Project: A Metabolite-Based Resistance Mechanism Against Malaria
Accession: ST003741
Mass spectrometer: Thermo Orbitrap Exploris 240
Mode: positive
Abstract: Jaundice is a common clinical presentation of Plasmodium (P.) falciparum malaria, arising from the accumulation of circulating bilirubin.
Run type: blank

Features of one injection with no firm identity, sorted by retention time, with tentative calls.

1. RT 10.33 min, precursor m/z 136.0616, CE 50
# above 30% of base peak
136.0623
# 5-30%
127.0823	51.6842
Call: The ion is C5H6N5+. A better scan would help confirm this.

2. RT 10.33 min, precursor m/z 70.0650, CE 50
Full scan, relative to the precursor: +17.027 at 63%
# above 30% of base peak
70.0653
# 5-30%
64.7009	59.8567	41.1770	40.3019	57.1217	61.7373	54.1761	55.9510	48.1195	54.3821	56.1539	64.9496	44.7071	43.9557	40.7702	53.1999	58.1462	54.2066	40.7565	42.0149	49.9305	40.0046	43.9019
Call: The ion is C4H8N+. May be an in-source fragment. Some main peaks are unassigned, so the spectrum may be mixed.

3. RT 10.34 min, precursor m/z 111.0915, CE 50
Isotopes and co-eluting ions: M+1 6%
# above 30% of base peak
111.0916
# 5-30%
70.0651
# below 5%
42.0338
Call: The ion is C6H11N2+. A better scan would help confirm this.
Annotated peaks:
- 42.0338: C2H4N+ loss of C4H7N
- 70.0651: C4H8N+ loss of C2H3N
- 111.0916: precursor

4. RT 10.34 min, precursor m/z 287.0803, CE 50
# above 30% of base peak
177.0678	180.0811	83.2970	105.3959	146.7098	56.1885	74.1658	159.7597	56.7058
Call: Ion formula probably C9H21O6P2+. A better scan would help confirm this. Some main peaks are unassigned, so the spectrum may be mixed.

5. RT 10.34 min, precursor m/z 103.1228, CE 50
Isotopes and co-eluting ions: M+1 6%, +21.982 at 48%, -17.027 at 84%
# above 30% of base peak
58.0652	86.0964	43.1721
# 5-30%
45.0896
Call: Ion C5H15N2+, likely [M+H]+ of C5H14N2; structure open. Class: Organonitrogen compounds.
Ranked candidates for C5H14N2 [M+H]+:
- Dimethylaminopropylamine, CN(C)CCCN 0.43
- N'-ethylpropane-1,3-diamine, CCNCCCN 0.05
- not listed 0.52
Annotated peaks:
- 58.0652: C3H8N+ loss of C2H7N
- 86.0964: C5H12N+ loss of NH3

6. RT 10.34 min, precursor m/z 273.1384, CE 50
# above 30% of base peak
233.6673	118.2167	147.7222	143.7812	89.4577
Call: The ion is C19H17N2+. A better scan would help confirm this. Some main peaks are unassigned, so the spectrum may be mixed. The spectrum may be mixed.

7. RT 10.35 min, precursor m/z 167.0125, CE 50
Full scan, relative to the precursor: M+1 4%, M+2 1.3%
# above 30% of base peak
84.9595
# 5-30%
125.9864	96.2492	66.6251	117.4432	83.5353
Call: Reads as inorganic or metal-containing ion. A better scan would help confirm this.

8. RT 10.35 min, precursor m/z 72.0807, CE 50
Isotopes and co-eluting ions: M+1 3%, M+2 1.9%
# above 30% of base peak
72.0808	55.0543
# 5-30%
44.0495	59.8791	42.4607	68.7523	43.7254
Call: Ion C4H10N+, likely [M+H]+ of C4H9N; structure open.
Ranked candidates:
- Pyrrolidine, C1CCNC1 as [M+H]+ 0.22
- 1-aminobutan-2-ol, CCC(O)CN as [M+H-H2O]+ 0.03
- not listed 0.75
Annotated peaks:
- 44.0495: C2H6N+ loss of C2H4
- 55.0543: C4H7+ loss of NH3
- 72.0808: precursor

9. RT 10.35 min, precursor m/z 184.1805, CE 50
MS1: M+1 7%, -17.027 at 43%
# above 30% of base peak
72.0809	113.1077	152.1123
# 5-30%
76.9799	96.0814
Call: Ion C10H22N3+, likely [M+H]+ of C10H21N3; structure open.
Annotated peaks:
- 72.0809: C4H10N+ loss of C6H12N2
- 96.0814: C6H10N+ loss of C4H12N2
- 113.1077: C6H13N2+ loss of C4H9N

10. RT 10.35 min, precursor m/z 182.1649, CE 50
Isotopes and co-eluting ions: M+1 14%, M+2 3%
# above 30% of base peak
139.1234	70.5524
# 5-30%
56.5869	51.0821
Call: Ion C10H20N3+, likely [M+H]+ of C10H19N3; structure open.
Annotated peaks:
- 139.1234: C8H15N2+ loss of C2H5N

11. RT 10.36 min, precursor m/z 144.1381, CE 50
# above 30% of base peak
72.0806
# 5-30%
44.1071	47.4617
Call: The ion is C8H18NO+. A better scan would help confirm this. The spectrum may be mixed.
Annotated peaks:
- 72.0806: C4H10N+ loss of C4H8O

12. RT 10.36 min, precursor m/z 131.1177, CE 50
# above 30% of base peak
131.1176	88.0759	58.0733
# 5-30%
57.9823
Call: The ion is C6H15N2O+. The spectrum may be mixed.

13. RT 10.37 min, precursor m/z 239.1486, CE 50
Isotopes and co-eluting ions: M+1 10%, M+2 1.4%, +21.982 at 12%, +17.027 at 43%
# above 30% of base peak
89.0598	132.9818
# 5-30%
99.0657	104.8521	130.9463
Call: Ion formula probably C10H23O6+.

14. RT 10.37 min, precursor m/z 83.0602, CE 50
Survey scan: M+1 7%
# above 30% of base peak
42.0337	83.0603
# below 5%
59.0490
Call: The ion is C4H7N2+.
Annotated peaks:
- 42.0337: C2H4N+ loss of C2H3N
- 83.0603: precursor

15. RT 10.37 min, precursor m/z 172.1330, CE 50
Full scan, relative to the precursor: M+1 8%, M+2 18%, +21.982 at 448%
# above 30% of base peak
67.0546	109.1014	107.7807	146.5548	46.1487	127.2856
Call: The ion is C9H18NO2+. Some main peaks are unassigned, so the spectrum may be mixed.

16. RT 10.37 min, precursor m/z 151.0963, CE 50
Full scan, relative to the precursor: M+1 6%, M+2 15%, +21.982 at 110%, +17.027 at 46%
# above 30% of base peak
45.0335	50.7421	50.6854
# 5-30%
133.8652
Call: The ion is C6H15O4+.
Ranked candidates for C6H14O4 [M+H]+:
- Triethylene glycol, OCCOCCOCCO 0.06
- 2,4-dimethoxybutane-1,3-diol, COCC(O)C(CO)OC 0.04
- not listed 0.90
Annotated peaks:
- 45.0335: C2H5O+ loss of C4H10O3

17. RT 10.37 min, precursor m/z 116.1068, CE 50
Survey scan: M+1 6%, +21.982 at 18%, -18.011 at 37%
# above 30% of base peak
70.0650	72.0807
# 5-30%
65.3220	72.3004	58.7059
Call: The ion is C6H14NO+.
Annotated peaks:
- 70.0650: C4H8N+ loss of C2H6O
- 72.0807: C4H10N+ loss of C2H4O

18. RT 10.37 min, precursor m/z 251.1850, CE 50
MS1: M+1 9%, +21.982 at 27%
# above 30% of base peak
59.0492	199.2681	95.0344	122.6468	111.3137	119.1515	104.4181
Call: The ion is C12H27O5+. Some main peaks are unassigned, so the spectrum may be mixed.

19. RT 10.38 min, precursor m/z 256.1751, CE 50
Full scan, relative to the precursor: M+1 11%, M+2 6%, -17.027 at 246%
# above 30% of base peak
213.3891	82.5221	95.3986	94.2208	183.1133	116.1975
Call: Ion formula probably C10H26NO6+. This ion alone may not settle the call. Some main peaks are unassigned, so the spectrum may be mixed.
